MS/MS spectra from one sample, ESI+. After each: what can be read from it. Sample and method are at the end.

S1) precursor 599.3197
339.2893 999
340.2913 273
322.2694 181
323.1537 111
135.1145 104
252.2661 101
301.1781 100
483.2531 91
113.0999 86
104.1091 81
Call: Tentatively the lipid LPI 18:1 (C27H51O12P, [M+H]+). Elutes at 6.6 min.
Peak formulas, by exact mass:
339.2893 C21H39O3+

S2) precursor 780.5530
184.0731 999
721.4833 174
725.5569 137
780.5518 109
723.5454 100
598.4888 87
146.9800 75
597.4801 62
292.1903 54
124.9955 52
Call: Likely the lipid PC 36:5 (C44H78NO8P, [M+H]+). Elutes at 7.8 min.
Peak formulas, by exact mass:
292.1903 C17H26NO3+
721.4833 C41H70O8P+ (C3H9N lost)
780.5518 C44H79NO8P+ (precursor)

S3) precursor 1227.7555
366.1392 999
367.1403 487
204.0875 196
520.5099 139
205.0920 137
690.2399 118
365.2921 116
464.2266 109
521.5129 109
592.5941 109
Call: Ion formula probably C60H111N2O23+. Elutes at 8.0 min.
Peak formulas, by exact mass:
204.0875 C8H14NO5+
365.2921 C22H39NO3+•
366.1392 C14H24NO10+
464.2266 C24H34NO8+

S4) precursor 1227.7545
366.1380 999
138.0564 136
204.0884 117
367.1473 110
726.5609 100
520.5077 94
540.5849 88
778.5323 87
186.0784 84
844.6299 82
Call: Ion formula probably C60H111N2O23+. Elutes at 8.0 min.
Peak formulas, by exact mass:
204.0884 C11H12N2O2+•
366.1380 C14H24NO10+
778.5323 C40H76NO13+
844.6299 C43H90NO14+

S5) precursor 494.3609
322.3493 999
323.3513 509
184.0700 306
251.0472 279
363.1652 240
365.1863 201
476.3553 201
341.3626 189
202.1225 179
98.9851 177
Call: Ion formula C25H53NO6P+; adduct and structure open. A better scan would help confirm this. Elutes at 8.3 min.

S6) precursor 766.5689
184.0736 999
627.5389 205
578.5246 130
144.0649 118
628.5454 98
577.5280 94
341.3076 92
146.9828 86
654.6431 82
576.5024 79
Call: Ion formula probably C44H81NO7P+. Elutes at 8.3 min.
Peak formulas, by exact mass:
144.0649 C6H10NO3+
577.5280 C34H74O4P+
578.5246 C33H73NO4P+
628.5454 C37H75NO4P+

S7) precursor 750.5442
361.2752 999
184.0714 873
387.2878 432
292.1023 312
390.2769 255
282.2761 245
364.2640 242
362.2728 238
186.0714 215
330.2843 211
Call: Ion formula probably C43H77NO7P+. Elutes at 8.5 min.

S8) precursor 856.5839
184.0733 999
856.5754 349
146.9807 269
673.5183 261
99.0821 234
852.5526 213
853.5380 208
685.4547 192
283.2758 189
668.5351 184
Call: Tentatively the lipid PC 42:9 (C50H82NO8P, [M+H]+). Elutes at 9.1 min.

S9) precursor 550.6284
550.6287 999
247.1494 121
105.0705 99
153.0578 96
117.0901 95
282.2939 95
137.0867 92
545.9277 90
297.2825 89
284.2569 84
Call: Ion formula probably C38H80N+. Elutes at 10.1 min.

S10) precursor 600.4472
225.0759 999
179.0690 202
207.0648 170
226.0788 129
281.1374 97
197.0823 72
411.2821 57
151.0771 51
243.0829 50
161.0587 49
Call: C33H62NO8+; most likely C33H58O8 as [M+NH4]+. No structure assigned. Elutes at 10.3 min.
Peak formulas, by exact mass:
161.0587 C10H9O2+
179.0690 C10H11O3+
207.0648 C11H11O4+
225.0759 C11H13O5+
281.1374 C15H21O5+

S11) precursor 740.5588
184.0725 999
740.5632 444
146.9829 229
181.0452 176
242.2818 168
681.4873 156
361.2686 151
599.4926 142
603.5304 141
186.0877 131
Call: C42H79NO7P+; most likely C42H78NO7P as [M+H]+. No structure assigned. Likely class: Glycerophospholipids. Elutes at 10.5 min.
Peak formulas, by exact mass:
186.0877 C5H17NO4P+
603.5304 C39H71O4+
681.4873 C39H70O7P+ (C3H9N lost)
740.5632 C42H79NO7P+ (precursor)

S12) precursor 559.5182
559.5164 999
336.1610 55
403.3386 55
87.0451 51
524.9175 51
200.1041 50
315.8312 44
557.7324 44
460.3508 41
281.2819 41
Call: Ion formula probably C34H68N2NaO2+. Another ion of the same compound would help confirm this. Elutes at 10.6 min.

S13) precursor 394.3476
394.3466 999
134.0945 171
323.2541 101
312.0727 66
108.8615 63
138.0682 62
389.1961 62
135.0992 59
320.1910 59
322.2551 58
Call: Ion formula probably C28H44N+. A better scan would help confirm this. Elutes at 10.6 min.

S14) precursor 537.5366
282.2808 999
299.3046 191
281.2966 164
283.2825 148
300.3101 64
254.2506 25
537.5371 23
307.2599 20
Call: Ion formula C34H69N2O2+; adduct and structure open. Elutes at 10.6 min.

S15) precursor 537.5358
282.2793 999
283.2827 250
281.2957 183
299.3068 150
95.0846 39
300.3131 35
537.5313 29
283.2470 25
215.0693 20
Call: Tentatively N-[2-(hexadecanoylamino)ethyl]hexadecanamide, CCCCCCCCCCCCCCCC(=O)NCCNC(=O)CCCCCCCCCCCCCCC or a related isomer (C34H68N2O2, [M+H]+). Elutes at 10.7 min.
Ranked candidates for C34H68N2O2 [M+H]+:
0.66 N-[2-(hexadecanoylamino)ethyl]hexadecanamide, CCCCCCCCCCCCCCCC(=O)NCCNC(=O)CCCCCCCCCCCCCCC
0.34 something else
Peak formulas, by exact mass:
281.2957 C18H37N2+
282.2793 C18H36NO+
299.3068 C18H39N2O+
537.5313 C34H69N2O2+ (precursor)

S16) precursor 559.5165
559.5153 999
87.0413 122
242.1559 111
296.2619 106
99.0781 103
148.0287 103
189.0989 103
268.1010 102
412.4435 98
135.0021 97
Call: Ion formula C34H68N2NaO2+; adduct and structure open. Another ion of the same compound would help confirm this. Elutes at 11.1 min.

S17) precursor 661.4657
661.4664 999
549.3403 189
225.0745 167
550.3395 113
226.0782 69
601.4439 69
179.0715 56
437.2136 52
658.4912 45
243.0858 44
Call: Ion formula probably C37H66NaO8+. Another ion of the same compound would help confirm this. Elutes at 11.3 min.

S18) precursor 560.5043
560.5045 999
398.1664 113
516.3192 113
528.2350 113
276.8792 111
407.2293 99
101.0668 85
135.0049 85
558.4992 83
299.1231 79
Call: Ion formula C34H67NNaO3+; adduct and structure open. Another ion of the same compound would help confirm this. Elutes at 12.6 min.

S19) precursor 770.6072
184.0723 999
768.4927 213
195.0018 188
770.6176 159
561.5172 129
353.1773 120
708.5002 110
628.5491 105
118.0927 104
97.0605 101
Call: C44H85NO7P+; most likely C44H84NO7P as [M+H]+. No structure assigned. Elutes at 12.6 min.

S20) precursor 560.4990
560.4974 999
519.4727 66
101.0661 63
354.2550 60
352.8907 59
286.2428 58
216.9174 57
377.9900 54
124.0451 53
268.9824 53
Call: Ion formula C34H67NNaO3+; adduct and structure open. Another ion of the same compound would help confirm this. Elutes at 12.6 min.

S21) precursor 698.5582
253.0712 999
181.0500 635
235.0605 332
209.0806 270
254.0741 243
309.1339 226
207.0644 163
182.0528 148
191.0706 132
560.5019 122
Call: Ion formula probably C40H76NO8+. Elutes at 12.8 min.
Peak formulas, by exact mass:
181.0500 C9H9O4+
191.0706 C11H11O3+
207.0644 C11H11O4+
209.0806 C11H13O4+
235.0605 C12H11O5+
253.0712 C12H13O6+
309.1339 C16H21O6+
560.5019 C36H66NO3+

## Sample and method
Organism or sample type: Homo sapiens
Acquired on: maXis
Clinical group: non-cystic fibrosis
Method: maXis
Time: day -65
Material: sputum
Data set: Rapid Response non-CF1
Tags: sputum
Repository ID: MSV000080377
